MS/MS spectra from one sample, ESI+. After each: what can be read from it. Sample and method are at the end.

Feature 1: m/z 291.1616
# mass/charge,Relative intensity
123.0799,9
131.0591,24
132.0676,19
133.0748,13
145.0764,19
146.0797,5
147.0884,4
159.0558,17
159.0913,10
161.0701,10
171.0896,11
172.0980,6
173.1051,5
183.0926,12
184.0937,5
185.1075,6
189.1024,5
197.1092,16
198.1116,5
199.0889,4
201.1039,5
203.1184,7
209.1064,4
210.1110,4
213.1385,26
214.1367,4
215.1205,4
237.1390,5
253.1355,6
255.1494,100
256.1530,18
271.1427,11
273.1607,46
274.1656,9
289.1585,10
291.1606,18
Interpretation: Ion formula probably C18H19N4+. This scan alone may not settle the call. Much of the strong signal is not assigned to this ion. Retention time: 2.6 min.

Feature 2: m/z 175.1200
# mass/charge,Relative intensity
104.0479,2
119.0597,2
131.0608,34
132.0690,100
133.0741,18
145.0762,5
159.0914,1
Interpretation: [M+H]+ of C11H14N2, probably 2-Butyl-1H-benzimidazole, CCCCc1nc2ccccc2[nH]1. Likely class: Benzimidazoles. Retention time: 2.6 min.
Structure candidates for C11H14N2 [M+H]+, most likely first: 2-Butyl-1H-benzimidazole, CCCCc1nc2ccccc2[nH]1: 0.81; not listed: 0.19

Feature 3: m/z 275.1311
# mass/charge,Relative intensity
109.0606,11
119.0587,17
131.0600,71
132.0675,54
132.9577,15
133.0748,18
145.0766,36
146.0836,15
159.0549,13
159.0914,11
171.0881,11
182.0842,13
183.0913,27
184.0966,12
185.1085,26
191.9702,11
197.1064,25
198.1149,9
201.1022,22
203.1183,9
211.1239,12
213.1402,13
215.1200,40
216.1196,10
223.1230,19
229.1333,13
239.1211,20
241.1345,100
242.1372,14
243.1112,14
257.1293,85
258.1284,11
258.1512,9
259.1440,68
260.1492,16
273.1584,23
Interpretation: Reads as calcium adduct ion (CaC13H21N3O+). Retention time: 2.5 min.

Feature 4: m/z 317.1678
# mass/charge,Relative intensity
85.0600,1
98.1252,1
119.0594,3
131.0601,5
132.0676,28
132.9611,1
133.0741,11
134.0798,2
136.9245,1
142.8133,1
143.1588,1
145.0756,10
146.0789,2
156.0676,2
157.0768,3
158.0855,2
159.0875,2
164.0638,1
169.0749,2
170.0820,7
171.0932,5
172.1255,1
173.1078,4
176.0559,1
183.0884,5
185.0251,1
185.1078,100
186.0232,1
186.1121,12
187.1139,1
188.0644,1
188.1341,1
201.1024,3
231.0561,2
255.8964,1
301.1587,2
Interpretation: Formula candidates: C14H25N2O6+ (score 0.13, explains 95%). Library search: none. Retention time: 2.7 min.

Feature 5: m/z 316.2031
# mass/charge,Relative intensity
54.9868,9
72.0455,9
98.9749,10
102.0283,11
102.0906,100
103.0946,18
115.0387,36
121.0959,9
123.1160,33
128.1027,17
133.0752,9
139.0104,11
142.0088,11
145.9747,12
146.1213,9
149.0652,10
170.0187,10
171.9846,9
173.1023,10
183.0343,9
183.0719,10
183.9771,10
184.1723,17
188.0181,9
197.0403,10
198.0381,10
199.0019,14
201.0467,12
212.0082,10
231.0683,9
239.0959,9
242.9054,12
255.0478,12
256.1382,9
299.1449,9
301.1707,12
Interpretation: Fragments with one fitting formula: 121.0959 C4H13N2O2+, 72.0455 C3H6NO+. No formula scored well. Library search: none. Retention time: 2.2 min.

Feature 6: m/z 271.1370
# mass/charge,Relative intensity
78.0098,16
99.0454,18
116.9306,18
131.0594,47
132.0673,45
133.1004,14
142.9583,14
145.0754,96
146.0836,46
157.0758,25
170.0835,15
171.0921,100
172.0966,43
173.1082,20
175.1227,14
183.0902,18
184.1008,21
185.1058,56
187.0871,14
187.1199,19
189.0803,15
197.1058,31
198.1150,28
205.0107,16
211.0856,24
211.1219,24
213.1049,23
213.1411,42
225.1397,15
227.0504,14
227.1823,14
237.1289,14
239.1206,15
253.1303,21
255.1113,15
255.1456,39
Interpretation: Formula candidates: C11H19N4O4+ (score 0.33, explains 70%). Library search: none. Retention time: 2.8 min.

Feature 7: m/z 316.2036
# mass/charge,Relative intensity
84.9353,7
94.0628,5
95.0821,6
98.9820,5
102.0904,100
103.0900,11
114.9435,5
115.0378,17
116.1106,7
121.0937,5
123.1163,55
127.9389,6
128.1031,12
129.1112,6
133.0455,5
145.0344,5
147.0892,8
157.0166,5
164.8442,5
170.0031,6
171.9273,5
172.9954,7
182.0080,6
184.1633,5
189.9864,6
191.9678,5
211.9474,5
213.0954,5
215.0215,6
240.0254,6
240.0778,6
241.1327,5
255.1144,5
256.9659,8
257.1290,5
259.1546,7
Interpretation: Formula candidates: C16H31NO3P+ (score 0.13, explains 37%). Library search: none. Retention time: 2.2 min.

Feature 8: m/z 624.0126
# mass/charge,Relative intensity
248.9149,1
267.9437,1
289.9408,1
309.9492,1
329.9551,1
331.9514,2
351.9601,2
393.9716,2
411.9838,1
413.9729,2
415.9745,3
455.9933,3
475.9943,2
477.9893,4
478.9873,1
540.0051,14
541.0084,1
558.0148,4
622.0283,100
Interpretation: Reads as inorganic or metal-containing ion. This scan alone may not settle the call. Retention time: 1.7 min.

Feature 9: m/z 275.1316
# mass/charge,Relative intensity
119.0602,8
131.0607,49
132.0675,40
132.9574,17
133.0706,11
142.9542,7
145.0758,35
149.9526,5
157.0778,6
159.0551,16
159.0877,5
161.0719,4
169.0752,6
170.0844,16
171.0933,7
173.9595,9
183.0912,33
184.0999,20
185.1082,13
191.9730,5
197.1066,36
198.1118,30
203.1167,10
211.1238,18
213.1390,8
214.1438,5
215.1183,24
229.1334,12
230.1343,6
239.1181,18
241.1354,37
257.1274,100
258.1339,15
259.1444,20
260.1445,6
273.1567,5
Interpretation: Reads as calcium adduct ion (CaC13H21N3O+). Retention time: 2.5 min.

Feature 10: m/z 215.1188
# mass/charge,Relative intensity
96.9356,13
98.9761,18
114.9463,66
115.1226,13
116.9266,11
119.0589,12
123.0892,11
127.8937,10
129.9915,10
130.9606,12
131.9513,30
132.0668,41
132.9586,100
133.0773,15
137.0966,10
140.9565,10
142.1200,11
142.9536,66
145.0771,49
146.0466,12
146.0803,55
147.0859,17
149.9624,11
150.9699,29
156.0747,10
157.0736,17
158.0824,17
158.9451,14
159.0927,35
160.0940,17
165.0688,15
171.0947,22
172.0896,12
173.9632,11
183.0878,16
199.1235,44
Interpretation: Fragments with one fitting formula: 115.1226 C6H15N2+. No formula scored well. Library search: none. Retention time: 2.4 min.

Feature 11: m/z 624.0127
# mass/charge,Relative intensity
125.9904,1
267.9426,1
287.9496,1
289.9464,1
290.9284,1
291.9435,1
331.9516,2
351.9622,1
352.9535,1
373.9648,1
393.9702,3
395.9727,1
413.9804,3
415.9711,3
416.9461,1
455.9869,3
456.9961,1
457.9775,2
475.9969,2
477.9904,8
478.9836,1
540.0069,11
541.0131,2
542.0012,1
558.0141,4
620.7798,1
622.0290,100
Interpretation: Reads as inorganic or metal-containing ion. This scan alone may not settle the call. Retention time: 1.6 min.

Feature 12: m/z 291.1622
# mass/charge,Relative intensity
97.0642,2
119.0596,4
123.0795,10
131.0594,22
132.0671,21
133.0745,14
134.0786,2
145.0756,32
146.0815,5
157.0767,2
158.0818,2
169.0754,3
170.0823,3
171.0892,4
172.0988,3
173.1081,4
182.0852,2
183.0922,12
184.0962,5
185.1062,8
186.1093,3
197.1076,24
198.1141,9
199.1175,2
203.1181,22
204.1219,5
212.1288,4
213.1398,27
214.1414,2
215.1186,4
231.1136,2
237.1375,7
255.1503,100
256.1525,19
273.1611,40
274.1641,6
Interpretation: Ion formula probably C18H19N4+. This scan alone may not settle the call. Much of the strong signal is not assigned to this ion. Retention time: 2.6 min.

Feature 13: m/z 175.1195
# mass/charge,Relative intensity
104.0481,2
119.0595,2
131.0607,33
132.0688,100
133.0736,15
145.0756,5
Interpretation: [M+H]+ of C11H14N2, probably 2-Butyl-1H-benzimidazole, CCCCc1nc2ccccc2[nH]1. Likely class: Benzimidazoles. Retention time: 2.7 min.
Structure candidates for C11H14N2 [M+H]+, most likely first: 2-Butyl-1H-benzimidazole, CCCCc1nc2ccccc2[nH]1: 0.81; not listed: 0.19

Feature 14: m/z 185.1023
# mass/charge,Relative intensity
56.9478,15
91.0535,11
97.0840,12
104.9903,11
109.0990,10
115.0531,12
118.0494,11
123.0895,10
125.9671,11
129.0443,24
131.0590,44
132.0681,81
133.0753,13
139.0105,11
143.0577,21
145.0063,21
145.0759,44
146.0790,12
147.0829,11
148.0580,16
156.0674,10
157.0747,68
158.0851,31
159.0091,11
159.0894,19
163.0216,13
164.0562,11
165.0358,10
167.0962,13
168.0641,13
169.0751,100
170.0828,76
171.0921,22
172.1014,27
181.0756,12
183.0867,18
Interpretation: Neutral losses: C3H6 to 143.0577. Fragments with one fitting formula: 118.0494 C4H8NO3+. No formula scored well. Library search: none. Retention time: 2.7 min.

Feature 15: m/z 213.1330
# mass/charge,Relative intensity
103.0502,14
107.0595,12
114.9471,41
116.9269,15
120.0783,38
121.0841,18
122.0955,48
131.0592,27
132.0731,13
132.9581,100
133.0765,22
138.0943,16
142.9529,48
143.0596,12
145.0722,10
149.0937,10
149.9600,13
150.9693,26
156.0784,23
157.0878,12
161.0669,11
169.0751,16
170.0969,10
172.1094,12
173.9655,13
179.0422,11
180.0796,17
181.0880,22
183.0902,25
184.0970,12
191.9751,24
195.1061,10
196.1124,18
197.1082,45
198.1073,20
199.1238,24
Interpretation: Neutral losses: C5H8 to 145.0722. No formula scored well. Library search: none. Retention time: 2.5 min.

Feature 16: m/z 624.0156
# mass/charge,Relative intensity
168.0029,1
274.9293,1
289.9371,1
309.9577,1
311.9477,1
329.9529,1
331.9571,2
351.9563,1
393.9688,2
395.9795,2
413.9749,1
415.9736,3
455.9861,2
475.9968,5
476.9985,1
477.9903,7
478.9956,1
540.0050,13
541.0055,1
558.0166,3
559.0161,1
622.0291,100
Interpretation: Reads as inorganic or metal-containing ion. This scan alone may not settle the call. Retention time: 1.7 min.

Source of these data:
MS platform: impact
Method: injection 10 uL
Extract: aerosol headspace collection
Material: sea spray aerosol
Study: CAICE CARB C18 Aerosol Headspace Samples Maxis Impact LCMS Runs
Tags: CAICE
